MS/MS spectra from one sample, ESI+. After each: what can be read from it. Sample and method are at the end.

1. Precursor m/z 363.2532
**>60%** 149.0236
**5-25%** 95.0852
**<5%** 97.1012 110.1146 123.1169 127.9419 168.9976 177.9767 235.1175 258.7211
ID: [M+H]+ of C22H34O4; a weak lead is Diheptyl phthalate, CCCCCCCOC(=O)c1ccccc1C(=O)OCCCCCCC or something close to it. Likely class: Benzene and substituted derivatives. A better scan would help confirm this. Eluted at 27.2 min.
Fragment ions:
  95.0852 C7H11+
  123.1169 C9H15+
  149.0236 C8H5O3+
Candidates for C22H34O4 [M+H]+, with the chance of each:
  Diheptyl phthalate, CCCCCCCOC(=O)c1ccccc1C(=O)OCCCCCCC (24%)
  Diisoheptyl phthalate, CC(C)CCCCOC(=O)c1ccccc1C(=O)OCCCCC(C)C (5%)
  other (71%)

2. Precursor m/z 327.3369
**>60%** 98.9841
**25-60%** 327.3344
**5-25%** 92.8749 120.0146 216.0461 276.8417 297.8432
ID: The ion is C20H43N2O+. A better scan would help confirm this. Eluted at 25.5 min.

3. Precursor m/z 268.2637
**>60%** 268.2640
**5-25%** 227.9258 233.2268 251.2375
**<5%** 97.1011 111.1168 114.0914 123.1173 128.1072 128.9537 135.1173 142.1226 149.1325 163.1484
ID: A weak lead: FA 17:1 amide, C17H33NO, [M+H]+. Eluted at 28.2 min.
Fragment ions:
  97.1011 C7H13+
  111.1168 C8H15+
  114.0914 C6H12NO+
  123.1173 C9H15+
  128.1072 C7H14NO+
  135.1173 C10H15+
  142.1226 C8H16NO+
  233.2268 C17H29+ (H2O + NH3 lost)
  251.2375 C17H31O+ (NH3 lost)
  268.2640 C17H34NO+ (precursor)

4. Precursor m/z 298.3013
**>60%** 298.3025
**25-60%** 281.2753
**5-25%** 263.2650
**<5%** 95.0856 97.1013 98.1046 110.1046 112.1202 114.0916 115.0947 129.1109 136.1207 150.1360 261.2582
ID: Precursor loses NH3 to 281.2753, H2O + NH3 to 263.2650. Low-mass fragments fit 97.1013 C7H13+, 95.0856 C7H11+. Eluted at 27.3 min.

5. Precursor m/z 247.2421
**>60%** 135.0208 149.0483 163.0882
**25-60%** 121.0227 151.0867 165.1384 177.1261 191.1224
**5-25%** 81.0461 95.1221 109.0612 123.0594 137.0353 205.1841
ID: The ion is C18H31+. A better scan would help confirm this. Some main peaks are unassigned, so the spectrum may be mixed. Eluted at 24.3 min.

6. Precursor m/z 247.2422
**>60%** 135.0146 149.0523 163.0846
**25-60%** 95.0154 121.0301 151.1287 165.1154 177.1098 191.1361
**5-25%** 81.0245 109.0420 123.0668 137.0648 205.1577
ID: The ion is C18H31+. A better scan would help confirm this. Some main peaks are unassigned, so the spectrum may be mixed. Eluted at 25.4 min.

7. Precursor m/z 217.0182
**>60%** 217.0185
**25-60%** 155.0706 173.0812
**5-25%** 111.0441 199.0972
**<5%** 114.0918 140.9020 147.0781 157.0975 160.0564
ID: Low-mass fragments fit 111.0441 C6H7O2+. Eluted at 27.6 min.

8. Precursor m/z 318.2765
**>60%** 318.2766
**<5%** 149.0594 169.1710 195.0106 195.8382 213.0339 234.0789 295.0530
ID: Tentative composition C19H37NNaO+. This ion alone may not settle the call. Eluted at 26.0 min.

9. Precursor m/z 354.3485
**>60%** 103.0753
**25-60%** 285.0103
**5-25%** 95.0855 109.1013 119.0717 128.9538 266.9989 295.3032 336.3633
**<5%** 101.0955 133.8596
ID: Low-mass fragments fit 109.1013 C8H13+, 103.0753 C5H11O2+, 95.0855 C7H11+. Eluted at 27.5 min.

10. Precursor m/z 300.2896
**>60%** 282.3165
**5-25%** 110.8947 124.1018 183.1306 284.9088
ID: The ion is C18H38NO2+. Eluted at 28.1 min.

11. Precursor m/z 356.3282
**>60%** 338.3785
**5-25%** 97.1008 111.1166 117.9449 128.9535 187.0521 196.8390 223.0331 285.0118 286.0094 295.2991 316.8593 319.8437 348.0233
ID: Low-mass fragments fit 111.1166 C8H15+, 97.1008 C7H13+. Eluted at 27.6 min.

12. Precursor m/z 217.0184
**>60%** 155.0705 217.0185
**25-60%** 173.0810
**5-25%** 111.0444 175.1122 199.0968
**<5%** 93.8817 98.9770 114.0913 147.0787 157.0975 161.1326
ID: Low-mass fragments fit 111.0444 C6H7O2+. Eluted at 26.3 min.

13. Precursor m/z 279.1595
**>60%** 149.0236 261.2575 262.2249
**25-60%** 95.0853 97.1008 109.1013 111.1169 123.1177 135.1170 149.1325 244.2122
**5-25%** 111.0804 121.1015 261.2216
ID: Likely formula C16H22O4 ([M+H]+, ion C16H23O4+). Likely class: Benzene and substituted derivatives. Eluted at 28.7 min.
Fragment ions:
  95.0853 C7H11+
  97.1008 C7H13+
  109.1013 C8H13+
  111.0804 C7H11O+
  111.1169 C8H15+
  121.1015 C9H13+
  123.1177 C9H15+
  135.1170 C10H15+
  149.0236 C8H5O3+
  149.1325 C11H17+
Candidates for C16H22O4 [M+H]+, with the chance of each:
  Dibutyl phthalate, CCCCOC(=O)c1ccccc1C(=O)OCCCC (30%)
  Diisobutyl phthalate, CC(C)COC(=O)c1ccccc1C(=O)OCC(C)C (11%)
  MEHP, CCCCC(CC)COC(=O)c1ccccc1C(=O)O (5%)
  other (54%)

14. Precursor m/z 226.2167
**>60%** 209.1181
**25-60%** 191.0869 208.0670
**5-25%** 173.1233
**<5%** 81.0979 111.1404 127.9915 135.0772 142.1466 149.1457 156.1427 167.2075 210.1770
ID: The ion is C14H28NO+. A better scan would help confirm this. Some main peaks are unassigned, so the spectrum may be mixed. Eluted at 27.8 min.

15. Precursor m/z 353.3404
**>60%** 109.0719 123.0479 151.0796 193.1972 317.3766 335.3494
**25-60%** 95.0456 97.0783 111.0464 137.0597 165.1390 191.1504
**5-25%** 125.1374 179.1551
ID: The ion is C23H45O2+. A better scan would help confirm this. Some main peaks are unassigned, so the spectrum may be mixed. Eluted at 23.7 min.

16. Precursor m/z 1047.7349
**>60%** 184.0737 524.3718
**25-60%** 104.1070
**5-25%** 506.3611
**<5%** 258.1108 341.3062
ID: The ion is C52H109N2O14P2+. Likely class: Glycerophospholipids. Eluted at 23.8 min.
Fragment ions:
  104.1070 C5H14NO+
  184.0737 C5H15NO4P+
  506.3611 C26H53NO6P+

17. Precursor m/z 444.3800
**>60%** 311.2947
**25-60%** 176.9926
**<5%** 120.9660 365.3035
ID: Formula candidates: C24H50N3O4+ 0.20. Eluted at 26.5 min.

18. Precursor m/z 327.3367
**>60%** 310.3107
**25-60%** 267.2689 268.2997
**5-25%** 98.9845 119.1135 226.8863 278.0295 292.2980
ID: Likely formula C20H42N2O ([M+H]+, ion C20H43N2O+). Eluted at 25.4 min.
Fragment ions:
  267.2689 C18H35O+ (C2H8N2 lost)
  268.2997 C18H38N+ (C2H5NO lost)
  310.3107 C20H40NO+ (NH3 lost)
Candidates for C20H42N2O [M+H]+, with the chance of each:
  N-(2-aminoethyl)octadecanamide, CCCCCCCCCCCCCCCCCC(=O)NCCN (16%)
  CCCCCCCCCCCCCNCCCCCNC(C)=O (4%)
  other (80%)

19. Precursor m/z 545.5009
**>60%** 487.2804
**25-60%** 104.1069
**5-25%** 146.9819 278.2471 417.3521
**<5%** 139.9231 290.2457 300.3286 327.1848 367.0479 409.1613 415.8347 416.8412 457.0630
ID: Tentative composition C33H66N2NaO2+. This ion alone may not settle the call. Some main peaks are unassigned, so the spectrum may be mixed. Eluted at 23.8 min.

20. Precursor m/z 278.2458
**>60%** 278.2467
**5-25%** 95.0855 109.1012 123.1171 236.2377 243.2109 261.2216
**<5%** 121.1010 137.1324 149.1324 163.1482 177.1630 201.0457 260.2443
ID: Tentative composition C16H33NNaO+. This ion alone may not settle the call. Eluted at 24.1 min.

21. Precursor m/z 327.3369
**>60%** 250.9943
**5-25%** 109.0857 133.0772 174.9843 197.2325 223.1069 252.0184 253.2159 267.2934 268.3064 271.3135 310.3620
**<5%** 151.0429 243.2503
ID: The ion is C20H43N2O+. A better scan would help confirm this. Some main peaks are unassigned, so the spectrum may be mixed. Eluted at 25.5 min.

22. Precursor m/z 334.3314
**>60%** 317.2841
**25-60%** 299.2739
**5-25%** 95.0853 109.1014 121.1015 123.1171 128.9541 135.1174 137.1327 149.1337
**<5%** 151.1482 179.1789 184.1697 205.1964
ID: Tentative composition C19H44NO3+. This ion alone may not settle the call. Eluted at 28.8 min.

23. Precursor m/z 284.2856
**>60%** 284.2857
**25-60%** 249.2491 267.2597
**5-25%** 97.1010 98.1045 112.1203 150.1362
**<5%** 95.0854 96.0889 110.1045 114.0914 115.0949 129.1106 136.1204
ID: Precursor loses NH3 to 267.2597, H2O + NH3 to 249.2491. Eluted at 25.5 min.

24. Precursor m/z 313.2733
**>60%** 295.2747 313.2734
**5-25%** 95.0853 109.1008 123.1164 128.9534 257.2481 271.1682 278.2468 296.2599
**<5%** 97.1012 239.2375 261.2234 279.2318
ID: The ion is C19H37O3+. A better scan would help confirm this. Eluted at 25.2 min.

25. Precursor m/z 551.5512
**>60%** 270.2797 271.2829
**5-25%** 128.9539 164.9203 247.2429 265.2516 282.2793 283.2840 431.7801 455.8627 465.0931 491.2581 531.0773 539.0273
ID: Tentative composition C35H71N2O2+. Eluted at 25.1 min.
Fragment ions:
  247.2429 C18H31+
  270.2797 C17H36NO+
  282.2793 C18H36NO+
Candidates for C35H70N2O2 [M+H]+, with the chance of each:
  N-[(heptadecanoylamino)methyl]heptadecanamide, CCCCCCCCCCCCCCCCC(=O)NCNC(=O)CCCCCCCCCCCCCCCC (50%)
  other (50%)

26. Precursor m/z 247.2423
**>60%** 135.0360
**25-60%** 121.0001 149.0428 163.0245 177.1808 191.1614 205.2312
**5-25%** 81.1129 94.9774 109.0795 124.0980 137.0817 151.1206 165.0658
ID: The ion is C18H31+. A better scan would help confirm this. Some main peaks are unassigned, so the spectrum may be mixed. Eluted at 28.8 min.

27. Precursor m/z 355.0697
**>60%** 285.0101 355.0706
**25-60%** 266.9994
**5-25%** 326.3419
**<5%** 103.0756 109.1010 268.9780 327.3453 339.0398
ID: Likely siloxane background ion. Eluted at 25.1 min.

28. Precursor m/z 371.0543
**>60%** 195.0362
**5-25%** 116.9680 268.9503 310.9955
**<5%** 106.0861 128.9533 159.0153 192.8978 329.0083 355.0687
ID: Likely metal adduct ion. A better scan would help confirm this. Eluted at 27.8 min.

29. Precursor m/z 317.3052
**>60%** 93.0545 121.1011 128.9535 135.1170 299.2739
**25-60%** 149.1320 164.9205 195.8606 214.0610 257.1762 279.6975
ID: Tentative composition C19H41O3+. Eluted at 28.6 min.

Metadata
Source: Homo sapiens
Instrument: LTQ Orbitrap Velos
Preparation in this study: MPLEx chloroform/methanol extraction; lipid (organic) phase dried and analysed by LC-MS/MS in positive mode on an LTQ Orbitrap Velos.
Run details: material: Calu-3 2B4 cells; treatment: mock infection; time: 7 hours; method: lipidomics, positive mode
Data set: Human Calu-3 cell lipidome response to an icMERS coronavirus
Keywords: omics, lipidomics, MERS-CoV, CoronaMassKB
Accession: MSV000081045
